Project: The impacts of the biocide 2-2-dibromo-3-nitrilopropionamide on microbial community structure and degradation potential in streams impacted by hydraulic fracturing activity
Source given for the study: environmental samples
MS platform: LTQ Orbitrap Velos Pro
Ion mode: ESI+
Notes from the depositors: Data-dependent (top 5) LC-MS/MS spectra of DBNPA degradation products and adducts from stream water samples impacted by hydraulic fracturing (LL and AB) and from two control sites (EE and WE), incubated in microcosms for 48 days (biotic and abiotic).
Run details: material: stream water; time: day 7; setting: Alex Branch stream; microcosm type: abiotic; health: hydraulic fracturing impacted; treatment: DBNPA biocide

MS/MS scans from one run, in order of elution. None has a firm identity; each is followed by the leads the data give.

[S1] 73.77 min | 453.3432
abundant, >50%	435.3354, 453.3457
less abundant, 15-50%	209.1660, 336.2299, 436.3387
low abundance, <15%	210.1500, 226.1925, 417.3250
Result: Tentatively O=C1CCCCC(=O)NCCCCCCNC(=O)CCCCC(=O)NCCCCCCN1 (C24H44N4O4, [M+H]+). Class: Lactams.
Peak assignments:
- m/z 209.1660 C12H21N2O+
- m/z 210.1500 C12H20NO2+
- m/z 417.3250 C24H41N4O2+ (2 H2O lost)
- m/z 435.3354 C24H43N4O3+ (H2O lost)
- m/z 453.3457 precursor
Chance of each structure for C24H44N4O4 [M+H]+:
- O=C1CCCCC(=O)NCCCCCCNC(=O)CCCCC(=O)NCCCCCCN1: 0.65
- O=C1CCCCCNC(=O)CCCCCNC(=O)CCCCCNC(=O)CCCCCN1: 0.08
- something else: 0.27

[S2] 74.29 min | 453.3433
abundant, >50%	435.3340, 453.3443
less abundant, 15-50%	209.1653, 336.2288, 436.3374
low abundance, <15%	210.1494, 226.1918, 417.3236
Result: Tentatively O=C1CCCCC(=O)NCCCCCCNC(=O)CCCCC(=O)NCCCCCCN1 (C24H44N4O4, [M+H]+). Class: Lactams.
Peak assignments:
- m/z 209.1653 C12H21N2O+
- m/z 210.1494 C12H20NO2+
- m/z 226.1918 C12H24N3O+
- m/z 336.2288 C18H30N3O3+
- m/z 417.3236 C24H41N4O2+ (2 H2O lost)
- m/z 435.3340 C24H43N4O3+ (H2O lost)
- m/z 453.3443 precursor
Chance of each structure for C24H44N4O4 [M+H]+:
- O=C1CCCCC(=O)NCCCCCCNC(=O)CCCCC(=O)NCCCCCCN1: 0.65
- O=C1CCCCCNC(=O)CCCCCNC(=O)CCCCCNC(=O)CCCCCN1: 0.08
- something else: 0.27

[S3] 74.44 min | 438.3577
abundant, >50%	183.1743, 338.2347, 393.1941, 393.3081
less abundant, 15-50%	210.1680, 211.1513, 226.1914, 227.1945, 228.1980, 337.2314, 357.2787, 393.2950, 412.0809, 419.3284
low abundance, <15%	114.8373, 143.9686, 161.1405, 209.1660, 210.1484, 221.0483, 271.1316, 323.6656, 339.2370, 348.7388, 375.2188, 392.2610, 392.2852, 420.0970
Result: Ion formula probably C26H48NO4+. Much of the strong signal is not assigned to this ion.

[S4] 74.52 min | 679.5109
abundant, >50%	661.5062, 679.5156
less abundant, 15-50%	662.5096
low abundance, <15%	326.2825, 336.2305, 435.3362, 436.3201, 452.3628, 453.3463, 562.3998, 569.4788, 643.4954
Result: Ion formula probably C36H67N6O6+.

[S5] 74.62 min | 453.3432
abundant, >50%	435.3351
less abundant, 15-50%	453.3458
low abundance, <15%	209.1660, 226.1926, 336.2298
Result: Tentatively O=C1CCCCC(=O)NCCCCCCNC(=O)CCCCC(=O)NCCCCCCN1 (C24H44N4O4, [M+H]+). Class: Lactams.
Peak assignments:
- m/z 209.1660 C12H21N2O+
- m/z 435.3351 C24H43N4O3+ (H2O lost)
- m/z 453.3458 precursor
Chance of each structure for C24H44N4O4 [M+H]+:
- O=C1CCCCC(=O)NCCCCCCNC(=O)CCCCC(=O)NCCCCCCN1: 0.64
- O=C1CCCCCNC(=O)CCCCCNC(=O)CCCCCNC(=O)CCCCCN1: 0.08
- something else: 0.28

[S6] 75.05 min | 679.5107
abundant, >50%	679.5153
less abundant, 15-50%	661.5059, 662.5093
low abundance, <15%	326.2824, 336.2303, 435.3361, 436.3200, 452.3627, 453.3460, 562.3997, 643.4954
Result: Ion formula probably C36H67N6O6+.

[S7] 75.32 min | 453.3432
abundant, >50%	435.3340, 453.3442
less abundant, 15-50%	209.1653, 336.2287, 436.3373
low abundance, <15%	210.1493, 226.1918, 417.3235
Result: Tentatively O=C1CCCCC(=O)NCCCCCCNC(=O)CCCCC(=O)NCCCCCCN1 (C24H44N4O4, [M+H]+). Class: Lactams.
Peak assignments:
- m/z 209.1653 C12H21N2O+
- m/z 210.1493 C12H20NO2+
- m/z 226.1918 C12H24N3O+
- m/z 336.2287 C18H30N3O3+
- m/z 417.3235 C24H41N4O2+ (2 H2O lost)
- m/z 435.3340 C24H43N4O3+ (H2O lost)
- m/z 453.3442 precursor
Chance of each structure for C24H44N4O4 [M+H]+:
- O=C1CCCCC(=O)NCCCCCCNC(=O)CCCCC(=O)NCCCCCCN1: 0.65
- O=C1CCCCCNC(=O)CCCCCNC(=O)CCCCCNC(=O)CCCCCN1: 0.08
- something else: 0.27

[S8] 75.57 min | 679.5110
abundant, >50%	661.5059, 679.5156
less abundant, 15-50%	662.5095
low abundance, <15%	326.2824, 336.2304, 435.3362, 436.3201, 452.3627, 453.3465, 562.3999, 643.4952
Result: Ion formula probably C36H67N6O6+.

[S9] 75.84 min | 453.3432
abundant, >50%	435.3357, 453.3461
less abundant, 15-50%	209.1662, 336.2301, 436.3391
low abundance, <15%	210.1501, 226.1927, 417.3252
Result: Tentatively O=C1CCCCC(=O)NCCCCCCNC(=O)CCCCC(=O)NCCCCCCN1 (C24H44N4O4, [M+H]+). Class: Lactams.
Peak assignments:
- m/z 209.1662 C12H21N2O+
- m/z 210.1501 C12H20NO2+
- m/z 417.3252 C24H41N4O2+ (2 H2O lost)
- m/z 435.3357 C24H43N4O3+ (H2O lost)
- m/z 453.3461 precursor
Chance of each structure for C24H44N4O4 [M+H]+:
- O=C1CCCCC(=O)NCCCCCCNC(=O)CCCCC(=O)NCCCCCCN1: 0.65
- O=C1CCCCCNC(=O)CCCCCNC(=O)CCCCCNC(=O)CCCCCN1: 0.08
- something else: 0.27

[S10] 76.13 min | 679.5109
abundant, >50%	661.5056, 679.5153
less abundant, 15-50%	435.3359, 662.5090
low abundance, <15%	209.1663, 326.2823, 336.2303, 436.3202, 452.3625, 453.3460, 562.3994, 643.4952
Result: Tentatively O=C1CCCCC(=O)NCCCCCCNC(=O)CCCCC(=O)NCCCCCCNC(=O)CCCCC(=O)NCCCCCCN1 (C36H66N6O6, [M+H]+).
Peak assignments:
- m/z 209.1663 C12H21N2O+
- m/z 435.3359 C24H43N4O3+
- m/z 452.3625 C24H46N5O3+
- m/z 453.3460 C24H45N4O4+
- m/z 661.5056 C36H65N6O5+ (H2O lost)
- m/z 679.5153 precursor
Chance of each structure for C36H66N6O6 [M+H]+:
- O=C1CCCCC(=O)NCCCCCCNC(=O)CCCCC(=O)NCCCCCCNC(=O)CCCCC(=O)NCCCCCCN1: 0.63
- something else: 0.37

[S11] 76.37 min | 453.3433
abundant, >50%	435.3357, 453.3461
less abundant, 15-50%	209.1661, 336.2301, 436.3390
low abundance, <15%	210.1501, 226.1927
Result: Tentatively O=C1CCCCC(=O)NCCCCCCNC(=O)CCCCC(=O)NCCCCCCN1 (C24H44N4O4, [M+H]+). Class: Lactams.
Peak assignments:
- m/z 209.1661 C12H21N2O+
- m/z 210.1501 C12H20NO2+
- m/z 435.3357 C24H43N4O3+ (H2O lost)
- m/z 453.3461 precursor
Chance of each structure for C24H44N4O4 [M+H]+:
- O=C1CCCCC(=O)NCCCCCCNC(=O)CCCCC(=O)NCCCCCCN1: 0.65
- O=C1CCCCCNC(=O)CCCCCNC(=O)CCCCCNC(=O)CCCCCN1: 0.08
- something else: 0.27

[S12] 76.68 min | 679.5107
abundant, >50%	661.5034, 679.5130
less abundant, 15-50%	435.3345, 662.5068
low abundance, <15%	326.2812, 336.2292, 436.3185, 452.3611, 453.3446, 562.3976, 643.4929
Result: Tentatively O=C1CCCCC(=O)NCCCCCCNC(=O)CCCCC(=O)NCCCCCCNC(=O)CCCCC(=O)NCCCCCCN1 (C36H66N6O6, [M+H]+).
Peak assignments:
- m/z 326.2812 C18H36N3O2+
- m/z 336.2292 C18H30N3O3+
- m/z 435.3345 C24H43N4O3+
- m/z 436.3185 C24H42N3O4+
- m/z 452.3611 C24H46N5O3+
- m/z 453.3446 C24H45N4O4+
- m/z 562.3976 C30H52N5O5+
- m/z 643.4929 C36H63N6O4+ (2 H2O lost)
- m/z 661.5034 C36H65N6O5+ (H2O lost)
- m/z 679.5130 precursor
Chance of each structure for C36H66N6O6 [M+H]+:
- O=C1CCCCC(=O)NCCCCCCNC(=O)CCCCC(=O)NCCCCCCNC(=O)CCCCC(=O)NCCCCCCN1: 0.63
- something else: 0.37

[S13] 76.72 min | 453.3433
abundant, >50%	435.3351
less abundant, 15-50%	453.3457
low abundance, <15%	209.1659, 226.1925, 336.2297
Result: Tentatively O=C1CCCCC(=O)NCCCCCCNC(=O)CCCCC(=O)NCCCCCCN1 (C24H44N4O4, [M+H]+). Class: Lactams.
Peak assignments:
- m/z 209.1659 C12H21N2O+
- m/z 435.3351 C24H43N4O3+ (H2O lost)
- m/z 453.3457 precursor
Chance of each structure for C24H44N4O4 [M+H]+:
- O=C1CCCCC(=O)NCCCCCCNC(=O)CCCCC(=O)NCCCCCCN1: 0.64
- O=C1CCCCCNC(=O)CCCCCNC(=O)CCCCCNC(=O)CCCCCN1: 0.08
- something else: 0.28

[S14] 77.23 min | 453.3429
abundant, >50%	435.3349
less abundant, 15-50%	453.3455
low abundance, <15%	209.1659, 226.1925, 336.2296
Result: Tentatively O=C1CCCCC(=O)NCCCCCCNC(=O)CCCCC(=O)NCCCCCCN1 (C24H44N4O4, [M+H]+). Class: Lactams.
Peak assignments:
- m/z 209.1659 C12H21N2O+
- m/z 226.1925 C12H24N3O+
- m/z 435.3349 C24H43N4O3+ (H2O lost)
- m/z 453.3455 precursor
Chance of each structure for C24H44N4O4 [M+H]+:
- O=C1CCCCC(=O)NCCCCCCNC(=O)CCCCC(=O)NCCCCCCN1: 0.64
- O=C1CCCCCNC(=O)CCCCCNC(=O)CCCCCNC(=O)CCCCCN1: 0.08
- something else: 0.28

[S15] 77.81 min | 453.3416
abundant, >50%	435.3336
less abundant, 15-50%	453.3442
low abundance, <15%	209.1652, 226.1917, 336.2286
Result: Tentatively O=C1CCCCC(=O)NCCCCCCNC(=O)CCCCC(=O)NCCCCCCN1 (C24H44N4O4, [M+H]+). Class: Lactams.
Peak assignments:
- m/z 209.1652 C12H21N2O+
- m/z 226.1917 C12H24N3O+
- m/z 336.2286 C18H30N3O3+
- m/z 435.3336 C24H43N4O3+ (H2O lost)
- m/z 453.3442 precursor
Chance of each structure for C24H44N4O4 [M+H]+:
- O=C1CCCCC(=O)NCCCCCCNC(=O)CCCCC(=O)NCCCCCCN1: 0.64
- O=C1CCCCCNC(=O)CCCCCNC(=O)CCCCCNC(=O)CCCCCN1: 0.08
- something else: 0.28

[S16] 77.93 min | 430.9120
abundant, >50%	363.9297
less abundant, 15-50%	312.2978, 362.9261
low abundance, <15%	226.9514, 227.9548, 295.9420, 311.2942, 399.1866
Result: Reads as inorganic or metal-containing ion.

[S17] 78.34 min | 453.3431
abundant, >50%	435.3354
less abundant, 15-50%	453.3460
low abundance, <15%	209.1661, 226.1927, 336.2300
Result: Tentatively O=C1CCCCC(=O)NCCCCCCNC(=O)CCCCC(=O)NCCCCCCN1 (C24H44N4O4, [M+H]+). Class: Lactams.
Peak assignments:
- m/z 209.1661 C12H21N2O+
- m/z 435.3354 C24H43N4O3+ (H2O lost)
- m/z 453.3460 precursor
Chance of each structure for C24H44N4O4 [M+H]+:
- O=C1CCCCC(=O)NCCCCCCNC(=O)CCCCC(=O)NCCCCCCN1: 0.64
- O=C1CCCCCNC(=O)CCCCCNC(=O)CCCCCNC(=O)CCCCCN1: 0.08
- something else: 0.28

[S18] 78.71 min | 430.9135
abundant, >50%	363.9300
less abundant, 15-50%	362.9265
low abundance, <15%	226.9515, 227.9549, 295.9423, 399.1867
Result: Reads as inorganic or metal-containing ion.

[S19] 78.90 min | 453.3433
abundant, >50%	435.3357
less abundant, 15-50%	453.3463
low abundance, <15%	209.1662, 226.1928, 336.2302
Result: Tentatively O=C1CCCCC(=O)NCCCCCCNC(=O)CCCCC(=O)NCCCCCCN1 (C24H44N4O4, [M+H]+). Class: Lactams.
Peak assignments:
- m/z 209.1662 C12H21N2O+
- m/z 435.3357 C24H43N4O3+ (H2O lost)
- m/z 453.3463 precursor
Chance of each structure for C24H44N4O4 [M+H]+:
- O=C1CCCCC(=O)NCCCCCCNC(=O)CCCCC(=O)NCCCCCCN1: 0.65
- O=C1CCCCCNC(=O)CCCCCNC(=O)CCCCCNC(=O)CCCCCN1: 0.08
- something else: 0.27
